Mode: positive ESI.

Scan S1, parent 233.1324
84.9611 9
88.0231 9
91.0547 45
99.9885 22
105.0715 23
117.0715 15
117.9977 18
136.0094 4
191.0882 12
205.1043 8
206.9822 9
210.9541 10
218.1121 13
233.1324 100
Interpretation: Ion formula C18H17+; adduct and structure open. A better scan would help confirm this. Retention 250 s.

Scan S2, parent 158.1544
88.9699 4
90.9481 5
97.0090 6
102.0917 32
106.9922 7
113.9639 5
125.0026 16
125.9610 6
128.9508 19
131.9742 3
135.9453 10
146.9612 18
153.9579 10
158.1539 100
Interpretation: Best ion formula, uncertain: C9H20NO+. Retention 263 s.

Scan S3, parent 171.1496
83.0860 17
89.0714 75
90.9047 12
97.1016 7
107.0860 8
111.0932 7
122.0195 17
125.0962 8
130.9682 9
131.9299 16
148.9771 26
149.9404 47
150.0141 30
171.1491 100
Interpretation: C9H19N2O+; most likely C9H18N2O as [M+H]+. No structure assigned. Retention 252 s.

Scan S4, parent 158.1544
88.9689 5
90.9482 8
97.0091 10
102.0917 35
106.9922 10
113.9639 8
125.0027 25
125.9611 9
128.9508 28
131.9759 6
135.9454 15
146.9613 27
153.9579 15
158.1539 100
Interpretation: Best ion formula, uncertain: C9H20NO+. Retention 257 s.

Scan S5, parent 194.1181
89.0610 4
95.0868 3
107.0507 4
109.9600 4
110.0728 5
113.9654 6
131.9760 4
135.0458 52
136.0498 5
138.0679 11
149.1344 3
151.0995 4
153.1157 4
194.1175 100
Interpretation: Ion formula C11H16NO2+; adduct and structure open. A better scan would help confirm this. Retention 252 s.

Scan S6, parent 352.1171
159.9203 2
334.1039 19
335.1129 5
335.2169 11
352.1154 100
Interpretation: Best ion formula, uncertain: C18H19NNaO5+. A better scan would help confirm this. Retention 244 s.

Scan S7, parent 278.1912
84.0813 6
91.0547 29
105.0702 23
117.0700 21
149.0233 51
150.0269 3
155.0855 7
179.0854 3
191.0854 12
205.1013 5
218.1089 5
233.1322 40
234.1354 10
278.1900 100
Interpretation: Ion formula C20H24N+; adduct and structure open. Likely class: Dibenzocycloheptenes. Estimated probability 1.00. Retention 256 s.
Peak formulas, by exact mass: 84.0813 C5H10N+ | 91.0547 C7H7+ | 105.0702 C8H9+ | 117.0700 C9H9+ | 155.0855 C12H11+ | 179.0854 C14H11+ | 191.0854 C15H11+ | 205.1013 C16H13+ | 218.1089 C17H14+• | 278.1900 C20H24N+ precursor

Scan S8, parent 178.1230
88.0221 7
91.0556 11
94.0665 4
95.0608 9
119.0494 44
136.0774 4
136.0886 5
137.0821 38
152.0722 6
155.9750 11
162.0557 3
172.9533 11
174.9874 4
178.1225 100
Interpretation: Ion formula C11H16NO+; adduct and structure open. A better scan would help confirm this. Retention 258 s.

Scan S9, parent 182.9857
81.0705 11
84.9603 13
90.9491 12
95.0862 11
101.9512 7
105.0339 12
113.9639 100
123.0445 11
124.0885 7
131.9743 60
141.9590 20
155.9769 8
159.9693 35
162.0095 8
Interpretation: Likely inorganic or metal-containing ion. Estimated probability 0.80. Retention 254 s.

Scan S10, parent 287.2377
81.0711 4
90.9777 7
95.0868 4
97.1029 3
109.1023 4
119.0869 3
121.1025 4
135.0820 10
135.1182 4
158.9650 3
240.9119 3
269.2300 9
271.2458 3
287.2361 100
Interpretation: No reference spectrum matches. No confident formula. Low-mass fragments fit 109.1023 C8H13+. Retention 264 s.

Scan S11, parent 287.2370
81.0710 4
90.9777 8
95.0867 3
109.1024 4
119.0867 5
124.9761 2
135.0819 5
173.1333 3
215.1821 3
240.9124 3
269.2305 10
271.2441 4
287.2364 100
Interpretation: Ion formula C20H31O+; adduct and structure open. Retention 243 s.

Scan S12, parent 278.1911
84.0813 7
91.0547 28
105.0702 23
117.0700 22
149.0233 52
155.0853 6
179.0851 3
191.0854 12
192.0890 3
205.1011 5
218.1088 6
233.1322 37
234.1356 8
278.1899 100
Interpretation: Ion formula C20H24N+; adduct and structure open. Retention 261 s.

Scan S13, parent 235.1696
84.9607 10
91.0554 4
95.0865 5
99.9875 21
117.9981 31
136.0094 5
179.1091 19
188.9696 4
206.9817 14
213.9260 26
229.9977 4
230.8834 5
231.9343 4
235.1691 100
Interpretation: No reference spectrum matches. No confident formula. Low-mass fragments fit 95.0865 C7H11+. Retention 256 s.

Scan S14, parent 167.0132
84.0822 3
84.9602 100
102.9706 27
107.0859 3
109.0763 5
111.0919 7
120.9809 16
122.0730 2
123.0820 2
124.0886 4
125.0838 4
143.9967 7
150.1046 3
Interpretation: Likely inorganic or metal-containing ion. Estimated probability 0.80. Retention 254 s.

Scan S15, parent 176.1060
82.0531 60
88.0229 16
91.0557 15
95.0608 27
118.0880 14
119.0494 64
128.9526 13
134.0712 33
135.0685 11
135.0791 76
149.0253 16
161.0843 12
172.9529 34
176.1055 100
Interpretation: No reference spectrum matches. No confident formula. Low-mass fragments fit 134.0712 C7H8N3+. Retention 253 s.

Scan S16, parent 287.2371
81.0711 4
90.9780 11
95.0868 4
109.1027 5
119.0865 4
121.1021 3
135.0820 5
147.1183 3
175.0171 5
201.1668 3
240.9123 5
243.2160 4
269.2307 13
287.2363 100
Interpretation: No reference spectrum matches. No confident formula. Low-mass fragments fit 121.1021 C9H13+, 119.0865 C9H11+. Retention 253 s.

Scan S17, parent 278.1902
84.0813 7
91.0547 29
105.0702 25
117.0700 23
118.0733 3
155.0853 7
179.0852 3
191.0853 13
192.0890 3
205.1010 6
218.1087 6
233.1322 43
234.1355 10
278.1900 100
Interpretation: Ion formula C20H24N+; adduct and structure open. Likely class: Dibenzocycloheptenes. Estimated probability 1.00. Retention 244 s.
Peak formulas, by exact mass: 84.0813 C5H10N+ | 91.0547 C7H7+ | 105.0702 C8H9+ | 117.0700 C9H9+ | 155.0853 C12H11+ | 191.0853 C15H11+ | 278.1900 C20H24N+ precursor

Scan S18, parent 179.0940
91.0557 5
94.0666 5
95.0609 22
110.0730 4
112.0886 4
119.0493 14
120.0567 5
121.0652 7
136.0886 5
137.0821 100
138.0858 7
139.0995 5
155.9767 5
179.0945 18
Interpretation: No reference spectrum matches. No confident formula. Low-mass fragments fit 121.0652 C8H9O+, 95.0609 C5H7N2+. Retention 249 s.

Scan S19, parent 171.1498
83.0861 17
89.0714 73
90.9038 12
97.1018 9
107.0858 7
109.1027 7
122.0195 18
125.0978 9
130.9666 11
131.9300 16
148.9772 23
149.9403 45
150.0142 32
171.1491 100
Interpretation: C9H19N2O+; most likely C9H18N2O as [M+H]+. No structure assigned. Retention 263 s.

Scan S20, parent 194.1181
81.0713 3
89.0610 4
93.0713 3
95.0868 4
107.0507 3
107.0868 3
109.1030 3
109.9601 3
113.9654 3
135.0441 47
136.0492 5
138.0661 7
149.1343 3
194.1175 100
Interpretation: Ion formula C11H16NO2+; adduct and structure open. A better scan would help confirm this. Estimated probability 0.98. Retention 262 s.
Peak formulas, by exact mass: 95.0868 C7H11+ | 107.0868 C8H11+ | 135.0441 C8H7O2+ | 194.1175 C11H16NO2+ precursor

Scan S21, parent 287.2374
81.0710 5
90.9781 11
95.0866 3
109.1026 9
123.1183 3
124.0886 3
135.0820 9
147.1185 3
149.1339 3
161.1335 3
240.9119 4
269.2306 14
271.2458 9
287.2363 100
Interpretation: Ion formula C20H31O+; adduct and structure open. Retention 259 s.

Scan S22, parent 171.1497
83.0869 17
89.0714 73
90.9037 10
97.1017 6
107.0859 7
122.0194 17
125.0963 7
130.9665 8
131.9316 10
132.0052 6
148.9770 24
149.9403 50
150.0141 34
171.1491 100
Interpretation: C9H19N2O+; most likely C9H18N2O as [M+H]+. No structure assigned. Retention 258 s.

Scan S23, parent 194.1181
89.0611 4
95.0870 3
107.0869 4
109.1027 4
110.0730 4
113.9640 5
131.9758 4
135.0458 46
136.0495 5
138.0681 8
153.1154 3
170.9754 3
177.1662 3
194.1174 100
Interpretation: Ion formula C11H16NO2+; adduct and structure open. A better scan would help confirm this. Retention 257 s.

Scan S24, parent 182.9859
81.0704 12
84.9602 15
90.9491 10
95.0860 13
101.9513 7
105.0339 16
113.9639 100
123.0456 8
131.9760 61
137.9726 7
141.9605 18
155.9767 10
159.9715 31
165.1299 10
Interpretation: Likely inorganic or metal-containing ion. Estimated probability 0.80. Retention 264 s.

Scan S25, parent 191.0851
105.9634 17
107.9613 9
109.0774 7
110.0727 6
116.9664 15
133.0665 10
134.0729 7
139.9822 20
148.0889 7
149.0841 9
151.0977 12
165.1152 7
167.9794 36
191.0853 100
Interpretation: Best ion formula, uncertain: C15H11+. May be an in-source fragment. Some main peaks are unassigned, so the spectrum may be mixed. Retention 243 s.

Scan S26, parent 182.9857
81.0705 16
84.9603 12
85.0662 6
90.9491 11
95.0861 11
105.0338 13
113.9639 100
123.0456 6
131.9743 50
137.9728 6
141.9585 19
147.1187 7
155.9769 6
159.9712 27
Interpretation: Likely inorganic or metal-containing ion. Estimated probability 0.80. Retention 259 s.

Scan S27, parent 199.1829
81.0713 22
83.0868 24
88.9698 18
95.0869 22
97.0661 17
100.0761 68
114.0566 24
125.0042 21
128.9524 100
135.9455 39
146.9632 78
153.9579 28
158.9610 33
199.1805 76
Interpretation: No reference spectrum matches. No confident formula. Low-mass fragments fit 100.0761 C5H10NO+. Retention 253 s.

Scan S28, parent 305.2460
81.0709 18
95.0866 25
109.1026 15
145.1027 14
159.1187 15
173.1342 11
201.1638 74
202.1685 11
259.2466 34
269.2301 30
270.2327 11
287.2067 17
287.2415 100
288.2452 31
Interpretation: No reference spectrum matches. No confident formula. Low-mass fragments fit 81.0709 C6H9+. Retention 249 s.

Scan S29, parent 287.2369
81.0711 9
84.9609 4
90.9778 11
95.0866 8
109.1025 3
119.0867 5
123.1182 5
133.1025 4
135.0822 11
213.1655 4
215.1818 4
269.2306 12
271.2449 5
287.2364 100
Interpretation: Ion formula C20H31O+; adduct and structure open. Retention 248 s.

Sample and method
MS platform: Q Exactive
Study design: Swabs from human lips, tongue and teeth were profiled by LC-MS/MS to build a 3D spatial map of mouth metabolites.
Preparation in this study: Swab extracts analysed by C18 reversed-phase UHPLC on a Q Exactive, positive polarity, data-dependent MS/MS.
Run type: standard
Method: C18 RP-UHPLC, Q Exactive, positive mode
Dataset: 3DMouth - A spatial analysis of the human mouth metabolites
Tags: Human, Swab, Mouth, Teeth
MassIVE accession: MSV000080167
